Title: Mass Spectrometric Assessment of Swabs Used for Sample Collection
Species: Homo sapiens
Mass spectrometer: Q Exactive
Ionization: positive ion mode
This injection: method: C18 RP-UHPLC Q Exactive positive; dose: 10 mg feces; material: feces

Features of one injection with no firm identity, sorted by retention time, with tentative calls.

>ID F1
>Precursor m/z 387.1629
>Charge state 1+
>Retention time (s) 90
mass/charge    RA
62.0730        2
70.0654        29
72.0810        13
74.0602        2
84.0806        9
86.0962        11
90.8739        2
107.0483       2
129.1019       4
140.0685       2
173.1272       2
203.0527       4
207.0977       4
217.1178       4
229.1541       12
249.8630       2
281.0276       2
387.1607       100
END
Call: Fragments with one fitting formula: 86.0962 C5H12N+, 84.0806 C5H10N+, 74.0602 C3H8NO+, 72.0810 C4H10N+, 70.0654 C4H8N+. Often a marker: 86.0962 (leucine or isoleucine immonium), 84.0806 (lysine or pipecolate immonium), 70.0654 (proline immonium); isomers are possible.

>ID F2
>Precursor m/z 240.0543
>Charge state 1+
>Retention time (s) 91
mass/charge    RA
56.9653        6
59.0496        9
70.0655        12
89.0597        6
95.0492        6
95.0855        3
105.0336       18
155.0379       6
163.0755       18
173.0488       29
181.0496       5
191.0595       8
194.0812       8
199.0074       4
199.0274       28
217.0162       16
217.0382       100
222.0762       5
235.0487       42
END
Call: Likely metal adduct ion. (p = 0.58)

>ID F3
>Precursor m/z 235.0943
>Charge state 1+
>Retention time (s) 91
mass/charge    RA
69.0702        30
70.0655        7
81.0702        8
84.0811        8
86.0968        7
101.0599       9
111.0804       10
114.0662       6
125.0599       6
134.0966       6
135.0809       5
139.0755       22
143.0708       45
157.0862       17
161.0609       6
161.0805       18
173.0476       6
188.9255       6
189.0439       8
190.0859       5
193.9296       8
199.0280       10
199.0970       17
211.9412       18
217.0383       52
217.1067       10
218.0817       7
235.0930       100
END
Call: Fragments with one fitting formula: 157.0862 C8H13O3+, 143.0708 C7H11O3+, 135.0809 C9H11O+, 125.0599 C7H9O2+, 101.0599 C5H9O2+, 86.0968 C5H12N+, 84.0811 C5H10N+, 81.0702 C6H9+, 70.0655 C4H8N+, 69.0702 C5H9+.

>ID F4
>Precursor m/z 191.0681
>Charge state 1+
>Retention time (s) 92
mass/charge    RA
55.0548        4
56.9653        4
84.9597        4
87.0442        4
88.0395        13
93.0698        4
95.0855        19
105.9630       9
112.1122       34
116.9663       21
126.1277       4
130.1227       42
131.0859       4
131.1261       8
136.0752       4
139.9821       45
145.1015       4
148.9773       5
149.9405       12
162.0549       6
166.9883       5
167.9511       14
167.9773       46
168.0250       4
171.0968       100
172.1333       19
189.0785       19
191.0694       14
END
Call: Fragments with one fitting formula: 95.0855 C7H11+, 88.0395 C3H6NO2+.

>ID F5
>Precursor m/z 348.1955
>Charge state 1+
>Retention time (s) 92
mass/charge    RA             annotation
60.0561        4
70.0653        10             C4H8N+
72.0811        100            C4H10N+
84.0809        11             C5H10N+
86.0967        6              C5H12N+
120.0810       4
139.0864       5              C7H11N2O+
150.0581       14             C5H12NO2S+
167.0815       99             C8H11N2O2+
168.0846       18
171.1491       66             C9H19N2O+
199.1445       23             C10H19N2O2+
218.0119       3
309.7377       3
END
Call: Tentatively Val-Val-Met, CSCCC(NC(=O)C(NC(=O)C(N)C(C)C)C(C)C)C(=O)O or a related isomer (C15H29N3O4S, [M+H]+). (p = 0.53).
Possible structures for C15H29N3O4S [M+H]+ (probability): Val-Val-Met, CSCCC(NC(=O)C(NC(=O)C(N)C(C)C)C(C)C)C(=O)O (0.53); something else (0.47)

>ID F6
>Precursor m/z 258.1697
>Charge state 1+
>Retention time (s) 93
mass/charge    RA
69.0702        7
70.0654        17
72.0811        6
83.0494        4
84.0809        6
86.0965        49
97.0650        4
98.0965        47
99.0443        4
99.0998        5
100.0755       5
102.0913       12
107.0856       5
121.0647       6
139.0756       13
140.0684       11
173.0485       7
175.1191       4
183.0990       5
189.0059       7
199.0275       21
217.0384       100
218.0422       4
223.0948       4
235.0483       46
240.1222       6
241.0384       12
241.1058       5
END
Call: Ion formula probably C13H24NO4+. The call may need more than this one scan.

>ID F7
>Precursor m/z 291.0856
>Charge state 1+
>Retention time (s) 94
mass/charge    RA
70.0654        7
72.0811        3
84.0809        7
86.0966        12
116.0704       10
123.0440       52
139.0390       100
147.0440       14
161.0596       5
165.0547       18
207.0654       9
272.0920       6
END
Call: Fragments with one fitting formula: 116.0704 C5H10NO2+, 86.0966 C5H12N+, 84.0809 C5H10N+, 70.0654 C4H8N+.

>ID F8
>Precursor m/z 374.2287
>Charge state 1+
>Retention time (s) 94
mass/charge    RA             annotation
72.0812        9              C4H10N+
84.0809        12             C5H10N+
86.0965        100            C5H12N+
129.1024       12             C6H13N2O+
148.0607       11             C5H10NO4+
199.1806       45             C11H23N2O+
227.1759       15             C12H23N2O2+
233.0111       3
261.1440       8              C11H21N2O5+
END
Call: Tentatively Ile-Ile-Glu, CCC(C)C(N)C(=O)NC(C(=O)NC(CCC(=O)O)C(=O)O)C(C)CC or a related isomer (C17H31N3O6, [M+H]+). (p = 0.51).
Possible structures for C17H31N3O6 [M+H]+ (probability): Ile-Ile-Glu, CCC(C)C(N)C(=O)NC(C(=O)NC(CCC(=O)O)C(=O)O)C(C)CC (0.11); Leu-Leu-Glu, CC(C)CC(N)C(=O)NC(CC(C)C)C(=O)NC(CCC(=O)O)C(=O)O (0.10); Ile-Leu-Glu, CCC(C)C(N)C(=O)NC(CC(C)C)C(=O)NC(CCC(=O)O)C(=O)O (0.07); Leu-Ile-Glu, CCC(C)C(NC(=O)C(N)CC(C)C)C(=O)NC(CCC(=O)O)C(=O)O (0.05); something else (0.67)

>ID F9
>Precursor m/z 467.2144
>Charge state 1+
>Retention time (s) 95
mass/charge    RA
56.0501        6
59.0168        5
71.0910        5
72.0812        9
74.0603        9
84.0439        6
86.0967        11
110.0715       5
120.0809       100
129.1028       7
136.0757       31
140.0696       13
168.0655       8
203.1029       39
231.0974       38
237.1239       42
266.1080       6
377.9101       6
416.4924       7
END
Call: Fragments with one fitting formula: 129.1028 C6H13N2O+, 120.0809 C8H10N+, 86.0967 C5H12N+, 84.0439 C4H6NO+, 74.0603 C3H8NO+, 72.0812 C4H10N+, 56.0501 C3H6N+. Often a marker: 120.0809 (phenylalanine immonium); isomers are possible. Formula candidates: C22H27N8O4+, score 0.08.

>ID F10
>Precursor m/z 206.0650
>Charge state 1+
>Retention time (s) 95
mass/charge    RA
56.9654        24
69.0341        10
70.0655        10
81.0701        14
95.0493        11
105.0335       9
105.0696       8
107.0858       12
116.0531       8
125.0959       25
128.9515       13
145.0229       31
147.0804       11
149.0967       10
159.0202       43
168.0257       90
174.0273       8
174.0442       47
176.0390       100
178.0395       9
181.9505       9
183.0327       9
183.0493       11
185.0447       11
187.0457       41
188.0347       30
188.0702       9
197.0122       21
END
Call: Fragments with one fitting formula: 107.0858 C8H11+, 105.0696 C8H9+, 95.0493 C6H7O+, 81.0701 C6H9+, 70.0655 C4H8N+, 69.0341 C4H5O+.

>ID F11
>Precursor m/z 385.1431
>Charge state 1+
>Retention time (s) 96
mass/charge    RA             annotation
70.0656        8              C4H8N+
84.0450        3
86.0964        6              C5H12N+
110.0712       4
129.1021       4              C6H13N2O+
136.0759       8              C8H10NO+
168.9867       4
181.0859       93             C10H13O3+
192.0998       4
194.0396       15             C10H10O2S+•
195.1017       5              C11H15O3+
196.0546       5
203.0488       4
205.0877       3
221.1054       7
222.1129       7              C12H16NO3+
225.0579       26             C11H13O3S+
227.0742       8              C11H15O3S+
236.1396       4
237.0581       100            C12H13O3S+
239.0743       5              C12H15O3S+
254.1505       30             C14H22O4+•
268.0636       3
314.1043       7              C14H20NO5S+
326.1051       36             C15H20NO5S+
377.8683       4
385.1403       25             precursor
END
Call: Ion formula probably C17H25N2O6S+. (p = 0.72)

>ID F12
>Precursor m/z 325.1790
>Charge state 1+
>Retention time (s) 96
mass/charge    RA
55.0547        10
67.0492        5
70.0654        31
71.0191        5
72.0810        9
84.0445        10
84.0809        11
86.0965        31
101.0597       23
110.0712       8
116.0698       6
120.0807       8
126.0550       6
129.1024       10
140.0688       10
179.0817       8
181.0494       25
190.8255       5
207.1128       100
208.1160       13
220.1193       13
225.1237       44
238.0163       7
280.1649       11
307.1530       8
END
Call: Fragments with one fitting formula: 129.1024 C6H13N2O+, 120.0807 C8H10N+, 116.0698 C5H10NO2+, 110.0712 C5H8N3+, 86.0965 C5H12N+, 84.0809 C5H10N+, 84.0445 C4H6NO+, 72.0810 C4H10N+, 70.0654 C4H8N+, 55.0547 C4H7+. Often a marker: 86.0965 (leucine or isoleucine immonium), 70.0654 (proline immonium); isomers are possible.

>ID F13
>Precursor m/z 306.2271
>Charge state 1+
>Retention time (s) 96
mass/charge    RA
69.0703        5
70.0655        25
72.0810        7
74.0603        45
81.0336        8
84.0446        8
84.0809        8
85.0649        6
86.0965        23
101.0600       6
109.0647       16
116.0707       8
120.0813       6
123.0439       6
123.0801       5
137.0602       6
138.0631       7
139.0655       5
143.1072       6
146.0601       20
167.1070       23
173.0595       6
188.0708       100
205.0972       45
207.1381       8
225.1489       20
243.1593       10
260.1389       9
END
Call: Fragments with one fitting formula: 143.1072 C8H15O2+, 120.0813 C8H10N+, 116.0707 C5H10NO2+, 101.0600 C5H9O2+, 86.0965 C5H12N+, 85.0649 C5H9O+, 84.0809 C5H10N+, 84.0446 C4H6NO+, 81.0336 C5H5O+, 74.0603 C3H8NO+, 72.0810 C4H10N+, 70.0655 C4H8N+, 69.0703 C5H9+. Often a marker: 86.0965 (leucine or isoleucine immonium), 70.0655 (proline immonium); isomers are possible.

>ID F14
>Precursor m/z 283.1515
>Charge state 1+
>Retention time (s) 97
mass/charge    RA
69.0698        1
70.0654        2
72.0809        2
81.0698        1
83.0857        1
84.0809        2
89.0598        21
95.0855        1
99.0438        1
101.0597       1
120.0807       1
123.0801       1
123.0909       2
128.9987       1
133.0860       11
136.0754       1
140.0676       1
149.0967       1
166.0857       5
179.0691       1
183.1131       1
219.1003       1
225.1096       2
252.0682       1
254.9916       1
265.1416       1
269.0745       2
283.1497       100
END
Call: Formula candidates: C11H19N6O3+, score 0.67. The first would be C11H18N6O3 as [M+H]+. If C11H19N6O3+: main product ions: 265.1416 C11H17N6O2+, 225.1096 C8H13N6O2+, 183.1131 C9H15N2O2+, 136.0754 C8H10NO+, 123.0909 C7H11N2+, 120.0807 C8H10N+, 101.0597 C5H9O2+, 99.0438 C5H7O2+, 95.0855 C7H11+, 84.0809 C5H10N+, 83.0857 C6H11+, 81.0698 C6H9+, 72.0809 C4H10N+, 70.0654 C4H8N+, 69.0698 C5H9+.

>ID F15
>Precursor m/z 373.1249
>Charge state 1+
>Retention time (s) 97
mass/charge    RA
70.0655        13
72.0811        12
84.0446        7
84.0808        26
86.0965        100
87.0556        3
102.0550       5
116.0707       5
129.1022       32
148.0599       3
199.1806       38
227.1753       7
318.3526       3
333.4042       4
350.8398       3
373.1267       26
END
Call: Fragments with one fitting formula: 86.0965 C5H12N+, 84.0808 C5H10N+, 84.0446 C4H6NO+, 72.0811 C4H10N+, 70.0655 C4H8N+. Often a marker: 86.0965 (leucine or isoleucine immonium), 84.0808 (lysine or pipecolate immonium); isomers are possible. Formula candidates: C16H25N2O4S2+, score 0.35.
